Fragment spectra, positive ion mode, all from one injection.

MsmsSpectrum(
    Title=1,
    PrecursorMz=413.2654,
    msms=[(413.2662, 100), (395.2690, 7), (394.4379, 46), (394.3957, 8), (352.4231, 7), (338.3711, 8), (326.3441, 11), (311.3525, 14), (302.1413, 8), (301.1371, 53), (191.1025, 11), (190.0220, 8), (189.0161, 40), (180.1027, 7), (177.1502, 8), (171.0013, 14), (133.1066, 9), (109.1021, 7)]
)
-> Composition C24H38NaO4+; not identified further. It comes off at 505 s.

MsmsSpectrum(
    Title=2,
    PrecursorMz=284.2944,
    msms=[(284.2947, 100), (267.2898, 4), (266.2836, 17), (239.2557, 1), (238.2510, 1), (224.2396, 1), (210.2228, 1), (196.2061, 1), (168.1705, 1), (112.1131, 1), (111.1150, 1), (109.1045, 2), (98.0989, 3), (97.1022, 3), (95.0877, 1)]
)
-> C18H38NO+; most likely C18H37NO as [M+H]+. No structure assigned. This scan alone may not settle the call. It comes off at 506 s.
Peak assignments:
- 284.2947 precursor
- 266.2836 C18H36N+ (H2O lost)
- 210.2228 C14H28N+ (C4H10O lost)
- 112.1131 C7H14N+
- 97.1022 C7H13+

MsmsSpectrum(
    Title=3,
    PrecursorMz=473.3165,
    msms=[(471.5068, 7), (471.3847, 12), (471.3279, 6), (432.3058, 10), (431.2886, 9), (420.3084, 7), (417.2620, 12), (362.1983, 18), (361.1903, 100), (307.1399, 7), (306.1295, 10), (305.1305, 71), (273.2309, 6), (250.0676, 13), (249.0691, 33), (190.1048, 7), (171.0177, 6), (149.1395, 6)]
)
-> Composition C29H46O3P+; not identified further. This scan alone may not settle the call. It comes off at 508 s.

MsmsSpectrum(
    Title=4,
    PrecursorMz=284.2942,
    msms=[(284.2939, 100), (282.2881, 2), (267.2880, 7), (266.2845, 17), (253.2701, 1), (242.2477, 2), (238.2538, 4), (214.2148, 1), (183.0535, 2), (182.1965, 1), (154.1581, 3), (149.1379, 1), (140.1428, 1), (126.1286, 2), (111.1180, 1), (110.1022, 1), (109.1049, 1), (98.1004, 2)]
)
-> C18H38NO+; most likely C18H37NO as [M+H]+. No structure assigned. It comes off at 508 s.
Peak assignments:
- 266.2845 C18H36N+ (H2O lost)
- 242.2477 C15H32NO+ (C3H6 lost)
- 238.2538 C16H32N+ (C2H6O lost)
- 140.1428 C9H18N+
- 126.1286 C8H16N+

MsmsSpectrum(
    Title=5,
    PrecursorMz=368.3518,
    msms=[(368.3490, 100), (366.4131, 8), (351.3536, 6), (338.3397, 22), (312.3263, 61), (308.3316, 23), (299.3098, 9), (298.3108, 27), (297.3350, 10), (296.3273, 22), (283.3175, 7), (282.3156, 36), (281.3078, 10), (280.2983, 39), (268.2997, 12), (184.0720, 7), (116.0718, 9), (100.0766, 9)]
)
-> Precursor loses C2H4O2 to 308.3316. Small ions: 100.0766 C5H10NO+. No confident formula. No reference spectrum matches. It comes off at 519 s.

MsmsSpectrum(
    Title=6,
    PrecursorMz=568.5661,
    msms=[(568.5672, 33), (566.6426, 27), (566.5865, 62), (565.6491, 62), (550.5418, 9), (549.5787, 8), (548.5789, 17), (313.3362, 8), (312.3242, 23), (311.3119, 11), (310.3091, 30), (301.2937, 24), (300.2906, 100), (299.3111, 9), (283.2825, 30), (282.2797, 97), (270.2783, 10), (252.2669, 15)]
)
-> C36H74NO3+; most likely C36H73NO3 as [M+H]+. No structure assigned. It comes off at 520 s.

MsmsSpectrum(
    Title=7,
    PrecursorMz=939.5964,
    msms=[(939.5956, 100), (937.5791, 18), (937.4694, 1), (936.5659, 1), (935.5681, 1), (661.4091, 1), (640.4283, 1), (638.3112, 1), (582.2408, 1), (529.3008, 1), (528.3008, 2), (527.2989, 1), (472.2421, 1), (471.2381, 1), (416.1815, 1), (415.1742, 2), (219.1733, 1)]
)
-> Tentative composition C56H84NaO10+. This ion alone may not settle the call. It comes off at 522 s.

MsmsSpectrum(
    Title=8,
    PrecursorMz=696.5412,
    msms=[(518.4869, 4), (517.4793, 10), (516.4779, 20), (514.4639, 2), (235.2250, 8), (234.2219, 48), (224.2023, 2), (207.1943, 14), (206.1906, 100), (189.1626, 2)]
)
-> A weak lead: HexCer 34:3;O2, C40H73NO8, [M+H]+. It comes off at 522 s.
Peak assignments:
- 516.4779 C34H62NO2+
- 234.2219 C16H28N+
- 206.1906 C14H24N+

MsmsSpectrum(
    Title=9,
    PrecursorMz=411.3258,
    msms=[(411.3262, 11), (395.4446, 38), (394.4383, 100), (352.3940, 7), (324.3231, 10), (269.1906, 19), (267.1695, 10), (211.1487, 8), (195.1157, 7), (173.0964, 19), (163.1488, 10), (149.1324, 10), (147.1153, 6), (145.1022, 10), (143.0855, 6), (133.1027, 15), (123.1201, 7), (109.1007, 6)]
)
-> Tentative composition C28H43O2+. This ion alone may not settle the call. Much of the strong signal is not assigned to this ion. It comes off at 525 s.

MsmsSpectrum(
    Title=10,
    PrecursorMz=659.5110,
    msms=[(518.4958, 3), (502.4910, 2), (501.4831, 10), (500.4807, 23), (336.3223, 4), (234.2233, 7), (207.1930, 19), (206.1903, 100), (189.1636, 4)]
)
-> Probably PE-Cer 34:2;O2, C36H71N2O6P, as [M+H]+. It comes off at 531 s.
Peak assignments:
- 206.1903 C14H24N+
- 189.1636 C14H21+

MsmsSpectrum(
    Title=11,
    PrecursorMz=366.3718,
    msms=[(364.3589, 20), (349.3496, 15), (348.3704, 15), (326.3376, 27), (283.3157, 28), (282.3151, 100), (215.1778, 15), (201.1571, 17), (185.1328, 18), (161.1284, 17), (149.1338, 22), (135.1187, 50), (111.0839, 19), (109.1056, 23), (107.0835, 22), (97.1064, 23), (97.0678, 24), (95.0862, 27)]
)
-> Tentative composition C24H48NO+. Much of the strong signal is not assigned to this ion. It comes off at 537 s.

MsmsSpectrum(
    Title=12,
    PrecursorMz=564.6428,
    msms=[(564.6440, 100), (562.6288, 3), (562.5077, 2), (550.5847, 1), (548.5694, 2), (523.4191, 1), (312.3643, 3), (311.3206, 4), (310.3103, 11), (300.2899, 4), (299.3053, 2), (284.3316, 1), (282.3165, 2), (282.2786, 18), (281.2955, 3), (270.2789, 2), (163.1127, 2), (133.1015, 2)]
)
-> Tentative composition C39H82N+. This scan alone may not settle the call. It comes off at 537 s.

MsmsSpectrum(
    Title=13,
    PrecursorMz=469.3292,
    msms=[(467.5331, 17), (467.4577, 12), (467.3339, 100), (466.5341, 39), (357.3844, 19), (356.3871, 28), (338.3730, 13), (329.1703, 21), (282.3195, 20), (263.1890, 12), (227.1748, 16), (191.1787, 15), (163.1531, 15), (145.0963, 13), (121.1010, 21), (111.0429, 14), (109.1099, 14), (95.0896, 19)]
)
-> Small ions: 121.1010 C9H13+. No confident formula. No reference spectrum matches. It comes off at 540 s.

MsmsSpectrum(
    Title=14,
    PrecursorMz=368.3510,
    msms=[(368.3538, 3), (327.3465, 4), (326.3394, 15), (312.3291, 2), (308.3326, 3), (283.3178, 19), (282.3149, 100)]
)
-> Composition C23H46NO2+; not identified further. This scan alone may not settle the call. It comes off at 541 s.
Peak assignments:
- 368.3538 precursor
- 282.3149 C19H40N+ (C4H6O2 lost)

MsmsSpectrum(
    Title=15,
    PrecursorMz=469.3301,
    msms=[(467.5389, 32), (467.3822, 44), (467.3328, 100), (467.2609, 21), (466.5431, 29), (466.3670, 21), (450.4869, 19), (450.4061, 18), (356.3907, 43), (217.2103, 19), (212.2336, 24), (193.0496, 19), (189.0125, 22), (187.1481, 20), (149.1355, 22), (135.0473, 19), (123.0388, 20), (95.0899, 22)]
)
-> Tentative composition C30H45O4+. This scan alone may not settle the call. It comes off at 543 s.

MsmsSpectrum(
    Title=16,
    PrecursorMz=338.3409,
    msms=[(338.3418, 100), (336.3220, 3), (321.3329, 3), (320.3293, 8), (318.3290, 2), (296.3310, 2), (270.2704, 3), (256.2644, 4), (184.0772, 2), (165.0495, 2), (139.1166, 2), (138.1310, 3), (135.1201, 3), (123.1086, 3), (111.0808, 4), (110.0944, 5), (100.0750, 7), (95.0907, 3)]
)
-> Composition C22H44NO+; not identified further. This scan alone may not settle the call. It comes off at 544 s.

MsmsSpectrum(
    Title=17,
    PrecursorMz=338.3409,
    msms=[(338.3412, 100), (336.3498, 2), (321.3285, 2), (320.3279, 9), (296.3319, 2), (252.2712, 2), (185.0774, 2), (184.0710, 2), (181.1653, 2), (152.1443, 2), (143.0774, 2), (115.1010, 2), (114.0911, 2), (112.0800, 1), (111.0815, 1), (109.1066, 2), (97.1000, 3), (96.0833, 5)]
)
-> Tentative composition C22H44NO+. It comes off at 545 s.

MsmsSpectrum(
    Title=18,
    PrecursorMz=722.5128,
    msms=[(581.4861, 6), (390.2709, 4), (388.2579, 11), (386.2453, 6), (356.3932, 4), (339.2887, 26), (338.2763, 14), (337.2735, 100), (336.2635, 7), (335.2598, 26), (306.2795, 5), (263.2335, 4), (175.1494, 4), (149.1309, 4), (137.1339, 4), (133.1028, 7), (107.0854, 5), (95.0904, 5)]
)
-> Tentative composition C41H73NO7P+. It comes off at 546 s.
Peak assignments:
- 386.2453 C20H37NO4P+
- 339.2887 C21H39O3+
- 337.2735 C21H37O3+
- 335.2598 C21H35O3+
- 306.2795 C20H36NO+
- 107.0854 C8H11+

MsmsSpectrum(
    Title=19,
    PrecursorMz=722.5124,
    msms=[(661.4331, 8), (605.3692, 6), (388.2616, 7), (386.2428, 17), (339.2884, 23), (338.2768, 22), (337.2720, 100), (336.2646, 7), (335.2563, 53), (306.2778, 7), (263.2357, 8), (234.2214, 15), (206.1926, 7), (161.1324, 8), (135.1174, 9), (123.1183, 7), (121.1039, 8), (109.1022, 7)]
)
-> Tentative composition C41H73NO7P+. This scan alone may not settle the call. It comes off at 549 s.

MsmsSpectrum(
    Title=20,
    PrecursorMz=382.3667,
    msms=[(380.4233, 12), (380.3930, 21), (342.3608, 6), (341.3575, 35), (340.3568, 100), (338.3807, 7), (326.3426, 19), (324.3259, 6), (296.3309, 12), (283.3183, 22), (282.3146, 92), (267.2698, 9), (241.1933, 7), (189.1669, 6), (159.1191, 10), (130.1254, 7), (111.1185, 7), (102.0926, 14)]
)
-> Composition C24H48NO2+; not identified further. This scan alone may not settle the call. It comes off at 559 s.
Peak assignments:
- 340.3568 C22H46NO+ (C2H2O lost)
- 326.3426 C21H44NO+ (C3H4O lost)
- 324.3259 C21H42NO+ (C3H6O lost)
- 296.3309 C20H42N+ (C4H6O2 lost)
- 282.3146 C19H40N+
- 267.2698 C18H35O+

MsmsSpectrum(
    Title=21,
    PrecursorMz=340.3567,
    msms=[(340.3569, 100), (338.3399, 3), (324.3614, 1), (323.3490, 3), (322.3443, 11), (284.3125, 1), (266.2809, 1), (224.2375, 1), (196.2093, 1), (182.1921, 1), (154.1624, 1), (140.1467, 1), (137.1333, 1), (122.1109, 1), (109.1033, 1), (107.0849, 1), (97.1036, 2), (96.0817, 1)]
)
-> Tentative composition C22H46NO+. It comes off at 560 s.

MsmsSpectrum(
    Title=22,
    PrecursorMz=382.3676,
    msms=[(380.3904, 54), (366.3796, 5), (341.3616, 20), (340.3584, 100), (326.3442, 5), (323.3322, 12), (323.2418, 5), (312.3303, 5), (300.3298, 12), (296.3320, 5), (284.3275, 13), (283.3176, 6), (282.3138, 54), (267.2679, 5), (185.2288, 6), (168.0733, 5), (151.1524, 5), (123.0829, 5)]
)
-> Composition C24H48NO2+; not identified further. This scan alone may not settle the call. It comes off at 560 s.

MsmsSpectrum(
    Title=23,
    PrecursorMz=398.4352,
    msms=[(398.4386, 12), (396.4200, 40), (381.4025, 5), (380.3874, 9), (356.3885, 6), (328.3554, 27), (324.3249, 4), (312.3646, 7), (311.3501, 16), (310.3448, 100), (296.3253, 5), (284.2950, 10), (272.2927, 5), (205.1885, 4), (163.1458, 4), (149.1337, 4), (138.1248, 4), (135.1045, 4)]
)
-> Tentative composition C26H56NO+. This scan alone may not settle the call. It comes off at 561 s.

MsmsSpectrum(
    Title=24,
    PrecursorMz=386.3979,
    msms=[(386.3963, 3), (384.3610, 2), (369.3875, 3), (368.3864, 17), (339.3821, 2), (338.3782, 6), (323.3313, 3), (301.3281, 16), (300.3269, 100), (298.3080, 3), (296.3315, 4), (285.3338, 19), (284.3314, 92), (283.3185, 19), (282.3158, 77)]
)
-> C24H52NO2+; most likely C24H51NO2 as [M+H]+. No structure assigned. It comes off at 562 s.
Peak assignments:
- 386.3963 precursor
- 338.3782 C23H48N+ (CH4O2 lost)
- 300.3269 C19H42NO+ (C5H10O lost)
- 284.3314 C19H42N+
- 282.3158 C19H40N+

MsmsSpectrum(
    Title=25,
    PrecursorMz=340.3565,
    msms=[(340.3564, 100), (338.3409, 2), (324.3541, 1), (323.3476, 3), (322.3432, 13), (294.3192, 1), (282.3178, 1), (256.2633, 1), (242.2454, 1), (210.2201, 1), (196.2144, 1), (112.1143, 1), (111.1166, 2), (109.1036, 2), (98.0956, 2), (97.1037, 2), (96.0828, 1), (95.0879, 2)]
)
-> Composition C22H46NO+; not identified further. This scan alone may not settle the call. It comes off at 563 s.

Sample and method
Organism or sample type: Trachymyrmex septentrionalis
Mass spectrometer: maXis
Method: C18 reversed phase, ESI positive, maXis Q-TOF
Material: ants
Extract: dichloromethane:methanol 2:1
Dataset: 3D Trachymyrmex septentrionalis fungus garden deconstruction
